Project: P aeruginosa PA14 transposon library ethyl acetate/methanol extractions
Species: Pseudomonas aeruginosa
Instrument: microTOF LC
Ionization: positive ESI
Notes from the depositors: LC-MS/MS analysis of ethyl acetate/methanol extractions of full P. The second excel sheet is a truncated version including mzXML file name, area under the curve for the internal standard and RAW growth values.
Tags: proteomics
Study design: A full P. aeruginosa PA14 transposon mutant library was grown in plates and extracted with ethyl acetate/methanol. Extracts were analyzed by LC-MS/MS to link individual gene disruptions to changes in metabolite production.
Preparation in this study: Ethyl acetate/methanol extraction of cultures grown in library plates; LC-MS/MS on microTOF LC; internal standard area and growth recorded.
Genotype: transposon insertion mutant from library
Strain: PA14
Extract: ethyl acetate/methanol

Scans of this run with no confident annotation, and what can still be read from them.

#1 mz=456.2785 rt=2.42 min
Strong, above 25% of base peak: 197.1297 [C10H17N2O2+], 198.1228 [C9H16N3O2+], 226.1170, 242.1501 [C11H20N3O3+], 243.1329 [C11H19N2O4+], 260.1600 [C11H22N3O4+ (loss of C10H16N2O2)], 340.1837 [C16H26N3O5+ (loss of C5H12N2O)], 357.2133 [C16H29N4O5+ (loss of C5H9NO)]. Weak, below 25%: 169.1329 [C9H17N2O+], 263.1376.
Result: Likely formula C21H37N5O6 ([M+H]+, ion C21H38N5O6+). A better scan would help confirm this.
Structure candidates for C21H37N5O6 [M+H]+, most likely first: CC(C)CC(NC(=O)C(CCC(N)=O)NC(=O)C1CCCN1C(=O)C(N)C(C)C)C(=O)O (in silico): 12%; CCC(C)C(NC(=O)C(CCC(N)=O)NC(=O)C1CCCN1C(=O)C(N)C(C)C)C(=O)O (in silico): 4%; not listed: 84%

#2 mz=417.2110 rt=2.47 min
Strong, above 25% of base peak: 120.0796 [C8H10N+], 127.0872 [C6H11N2O+], 155.0793. Weak, below 25%: 84.0905, 116.0713 [C5H10NO2+], 156.0815, 202.1050, 216.1252, 264.1406 [C18H18NO+ (loss of C3H11N3O4)], 269.1203.
Result: Likely formula C21H28N4O5 ([M+H]+, ion C21H29N4O5+). A better scan would help confirm this.
Structure candidates for C21H28N4O5 [M+H]+, most likely first: NC(Cc1ccccc1)C(=O)N1CCCC1C(=O)NCC(=O)N1CCCC1C(=O)O: 7%; O=C(CNC(=O)C1CCCN1)NC(Cc1ccccc1)C(=O)N1CCCC1C(=O)O (in silico): 3%; NCC(=O)N1CCCC1C(=O)NC(Cc1ccccc1)C(=O)N1CCCC1C(=O)O (in silico): 3%; not listed: 87%

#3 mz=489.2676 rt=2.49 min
Strong, above 25% of base peak: 136.0742, 183.1491 [C10H19N2O+], 211.1432 [C11H19N2O2+], 233.1277 [C13H17N2O2+], 261.1208, 279.1335 [C14H19N2O4+]. Weak, below 25%: 70.0659 [C4H8N+], 245.1298, 263.1383 [C14H19N2O3+], 376.1879.
Result: [M+H]+ of C25H36N4O6; a weak lead is CC(C)CC(N)C(=O)N1CCCC1C(=O)NC(Cc1ccc(O)cc1)C(=O)N1CCCC1C(=O)O or something close to it. Likely class: Polypeptides.
Structure candidates for C25H36N4O6 [M+H]+, most likely first: CC(C)CC(N)C(=O)N1CCCC1C(=O)NC(Cc1ccc(O)cc1)C(=O)N1CCCC1C(=O)O: 38%; CCC(C)C(N)C(=O)N1CCCC1C(=O)NC(Cc1ccc(O)cc1)C(=O)N1CCCC1C(=O)O (in silico): 6%; not listed: 56%

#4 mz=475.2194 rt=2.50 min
Strong, above 25% of base peak: 219.0776, 229.1543 [C11H21N2O3+]. Weak, below 25%: 129.1026 [C6H13N2O+], 154.0213, 171.0767 [C7H11N2O3+], 183.0921, 201.0536, 217.1273, 230.1581, 245.1328.
Result: Likely formula C20H34N4O7S ([M+H]+, ion C20H35N4O7S+). A better scan would help confirm this.

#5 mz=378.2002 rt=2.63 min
Strong, above 25% of base peak: 86.0953 [C5H12N+], 167.0800 [C8H11N2O2+], 203.0643 [C7H11N2O5+ (loss of C12H17N)], 212.1035 [C9H14N3O3+ (loss of C10H14O2)], 229.1534 [C11H21N2O3+ (loss of C8H7NO2)], 309.1449 [C15H21N2O5+ (loss of C4H7N)]. Weak, below 25%: 87.0560 [C3H7N2O+], 184.0980 [C9H14NO3+ (loss of C10H14N2O2)], 201.1241 [C9H17N2O3+ (loss of C10H11NO2)], 230.1571.
Result: Best ion formula, uncertain: C19H28N3O5+. A better scan would help confirm this.

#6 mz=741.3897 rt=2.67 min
Strong, above 25% of base peak: 155.0803, 188.1447 [C13H18N+], 217.1363, 230.1166, 240.1705 [C12H22N3O2+], 252.1297 [C7H18N5O5+], 484.2917, 512.2873, 513.2819, 741.3999 [precursor].
Result: Likely formula C36H52N8O9 ([M+H]+, ion C36H53N8O9+).
Structure candidates for C36H52N8O9 [M+H]+, most likely first: CCC(C)C(NC(=O)C1CCCN1C(=O)CNC(=O)C1CCCN1C(=O)C(N)Cc1ccccc1)C(=O)N1CCCC1C(=O)NC(CC(N)=O)C(=O)O: 43%; not listed: 57%

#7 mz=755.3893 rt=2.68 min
Strong, above 25% of base peak: 229.1567, 440.2528. Weak, below 25%: 184.1702 [C11H22NO+], 212.1020 [C9H14N3O3+], 230.1584, 316.1658, 326.1703, 343.1967, 413.2094, 441.2445.
Result: Likely formula C33H54N8O12 ([M+H]+, ion C33H55N8O12+). A better scan would help confirm this.

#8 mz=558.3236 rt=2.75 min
Strong, above 25% of base peak: 263.1378, 360.1902. Weak, below 25%: 70.0643 [C4H8N+], 171.1507 [C9H19N2O+], 195.1093 [C5H15N4O4+], 199.1379, 247.1111 [C18H15O+], 264.1395, 361.1935, 362.1973.
Result: [M+H]+ of C29H43N5O6; probably CC(C)C(N)C(=O)NC(C(=O)N1CCCC1C(=O)N1CCCC1C(=O)NC(Cc1ccccc1)C(=O)O)C(C)C or a near isomer. Likely class: Polypeptides.
Structure candidates for C29H43N5O6 [M+H]+, most likely first: CC(C)C(N)C(=O)NC(C(=O)N1CCCC1C(=O)N1CCCC1C(=O)NC(Cc1ccccc1)C(=O)O)C(C)C: 76%; not listed: 24%

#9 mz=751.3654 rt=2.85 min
Strong, above 25% of base peak: 169.1327 [C9H17N2O+], 197.1320 [C15H17+], 233.1269, 261.1241 [C14H17N2O3+], 263.1373, 326.1671, 360.1889, 489.2332. Weak, below 25%: 490.2270, 751.3636 [precursor].
Result: [M+H]+ of C38H50N6O10; a weak lead is CC(C)C(NC(=O)C1CCCN1C(=O)C(N)Cc1ccc(O)cc1)C(=O)NC(CCC(=O)O)C(=O)N1CCCC1C(=O)NC(Cc1ccccc1)C(=O)O or something close to it. A better scan would help confirm this.
Structure candidates for C38H50N6O10 [M+H]+, most likely first: CC(C)C(NC(=O)C1CCCN1C(=O)C(N)Cc1ccc(O)cc1)C(=O)NC(CCC(=O)O)C(=O)N1CCCC1C(=O)NC(Cc1ccccc1)C(=O)O: 63%; not listed: 37%

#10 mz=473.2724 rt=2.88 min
Strong, above 25% of base peak: 217.1337 [C13H17N2O+], 229.1539 [C11H21N2O3+]. Weak, below 25%: 120.0829, 183.1508 [C10H19N2O+], 215.1290, 230.1544, 245.1258, 247.0443 [C10H7N4O4+], 263.1407, 316.1659.
Result: Likely formula C25H36N4O5 ([M+H]+, ion C25H37N4O5+). A better scan would help confirm this.
Structure candidates for C25H36N4O5 [M+H]+, most likely first: CCC(C)C(NC(=O)C1CCCN1C(=O)C(Cc1ccccc1)NC(=O)C1CCCN1)C(=O)O (in silico): 14%; not listed: 86%

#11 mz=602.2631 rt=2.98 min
Strong, above 25% of base peak: 167.0794, 217.1303 [C8H17N4O3+], 229.1519 [C11H21N2O3+], 245.1284 [C14H17N2O2+], 340.1325. Weak, below 25%: 116.0681, 211.1399 [C6H19N4O4+], 218.1360, 257.1019, 360.1904.
Result: Likely formula C29H39N5O7S ([M+H]+, ion C29H40N5O7S+). A better scan would help confirm this.
Structure candidates for C29H39N5O7S [M+H]+, most likely first: CSCCC(NC(=O)C1CCC(=O)N1)C(=O)N1CCCC1C(=O)NC(Cc1ccccc1)C(=O)N1CCCC1C(=O)O (in silico): 18%; not listed: 82%

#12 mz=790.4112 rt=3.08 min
Strong, above 25% of base peak: 229.1519 [C11H21N2O3+], 383.2273. Weak, below 25%: 155.0785, 233.1260, 245.1295, 261.1220, 286.1779, 384.2320, 530.3004, 790.4209 [precursor].
Result: [M+H]+ of C41H55N7O9; probably CCC(C)C(NC(=O)C1CCCN1C(=O)CNC(=O)C1CCCN1C(=O)C(Cc1ccccc1)NC(=O)C1CCCN1C(=O)C(N)Cc1ccc(O)cc1)C(=O)O or a near isomer.
Structure candidates for C41H55N7O9 [M+H]+, most likely first: CCC(C)C(NC(=O)C1CCCN1C(=O)CNC(=O)C1CCCN1C(=O)C(Cc1ccccc1)NC(=O)C1CCCN1C(=O)C(N)Cc1ccc(O)cc1)C(=O)O: 71%; not listed: 29%

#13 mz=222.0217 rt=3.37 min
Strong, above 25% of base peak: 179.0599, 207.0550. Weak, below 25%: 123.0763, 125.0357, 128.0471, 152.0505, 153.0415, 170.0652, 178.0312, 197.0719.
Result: Best ion formula, uncertain: C10H8NO3S+. A better scan would help confirm this. Much of the strong signal is not assigned to this ion.

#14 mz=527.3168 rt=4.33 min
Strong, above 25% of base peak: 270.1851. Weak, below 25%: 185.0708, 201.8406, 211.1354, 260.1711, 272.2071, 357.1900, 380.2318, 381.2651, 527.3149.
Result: [M+Na]+ of C26H48O9; a weak lead is Rha-C10-C10, CCCCCCCC(CC(=O)O)OC(=O)CC(CCCCCCC)OC1OC(C)C(O)C(O)C1O or something close to it.
Structure candidates for C26H48O9 [M+Na]+, most likely first: Rha-C10-C10, CCCCCCCC(CC(=O)O)OC(=O)CC(CCCCCCC)OC1OC(C)C(O)C(O)C1O: 56%; not listed: 44%

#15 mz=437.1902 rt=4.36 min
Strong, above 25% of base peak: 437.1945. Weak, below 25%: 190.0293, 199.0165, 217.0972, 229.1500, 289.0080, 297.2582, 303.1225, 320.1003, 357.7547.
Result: Best ion formula, uncertain: C24H30NaO6+. This ion alone may not settle the call.
